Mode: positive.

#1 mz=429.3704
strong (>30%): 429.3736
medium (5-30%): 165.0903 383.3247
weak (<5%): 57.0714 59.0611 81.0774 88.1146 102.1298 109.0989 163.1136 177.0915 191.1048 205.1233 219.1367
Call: The ion is C29H49O2+. A better scan would help confirm this. RT 507 s.
Peak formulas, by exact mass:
m/z 165.0903 C10H13O2+
m/z 177.0915 C11H13O2+
m/z 205.1233 C13H17O2+
m/z 219.1367 C14H19O2+
m/z 429.3736 precursor

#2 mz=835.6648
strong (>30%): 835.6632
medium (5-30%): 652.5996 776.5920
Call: Likely formula C47H93N2O6P ([M+Na]+, ion C47H93N2NaO6P+). RT 487 s.
Peak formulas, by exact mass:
m/z 776.5920 C44H84NNaO6P+ loss of C3H9N
m/z 835.6632 precursor

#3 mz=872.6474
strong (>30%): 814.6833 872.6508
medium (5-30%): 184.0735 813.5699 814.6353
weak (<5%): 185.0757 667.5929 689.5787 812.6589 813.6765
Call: The ion is C50H92NNaO7P+. RT 488 s.

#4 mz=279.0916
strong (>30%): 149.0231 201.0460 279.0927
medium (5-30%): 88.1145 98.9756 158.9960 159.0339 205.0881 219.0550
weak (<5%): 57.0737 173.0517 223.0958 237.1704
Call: The ion is C18H16OP+. RT 488 s.

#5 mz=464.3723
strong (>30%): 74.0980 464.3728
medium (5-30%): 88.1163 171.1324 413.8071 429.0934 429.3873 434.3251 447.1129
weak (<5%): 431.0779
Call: Tentative composition C28H50NO4+. A better scan would help confirm this. RT 494 s.

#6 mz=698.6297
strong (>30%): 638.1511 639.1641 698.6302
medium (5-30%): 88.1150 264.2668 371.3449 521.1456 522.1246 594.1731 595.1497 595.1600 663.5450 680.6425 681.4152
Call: Tentative composition C42H84NO6+. Some main peaks are unassigned, so the spectrum may be mixed. RT 495 s.

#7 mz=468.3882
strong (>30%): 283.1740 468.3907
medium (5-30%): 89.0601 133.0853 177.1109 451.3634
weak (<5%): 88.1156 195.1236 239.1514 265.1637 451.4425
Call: [M+NH4]+ of C24H50O7; a weak lead is Hexaethylene glycol monododecyl ether, CCCCCCCCCCCCOCCOCCOCCOCCOCCOCCO or something close to it. Class: Organooxygen compounds. RT 504 s.
Ranked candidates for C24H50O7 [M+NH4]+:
Hexaethylene glycol monododecyl ether, CCCCCCCCCCCCOCCOCCOCCOCCOCCOCCO, p=27%
CCCCCCCCCCC(C)OCCOCCOCCOCCOCCOCCO (in silico), p=4%
CCCCCCCC(CCCC)OCCOCCOCCOCCOCCOCCO, p=3%
something else, p=66%
Peak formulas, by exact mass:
m/z 195.1236 C8H19O5+
m/z 283.1740 C12H27O7+
m/z 451.3634 C24H51O7+ loss of NH3
m/z 468.3907 precursor

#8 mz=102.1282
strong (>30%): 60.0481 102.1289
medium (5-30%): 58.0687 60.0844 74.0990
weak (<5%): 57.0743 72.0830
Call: Tentative composition C6H16N+. Some main peaks are unassigned, so the spectrum may be mixed. RT 506 s.

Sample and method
Source: Homo sapiens
Sample metadata: method: positive mode; clinical group: Sudden Infant Death Syndrome; material: postmortem serum
Study: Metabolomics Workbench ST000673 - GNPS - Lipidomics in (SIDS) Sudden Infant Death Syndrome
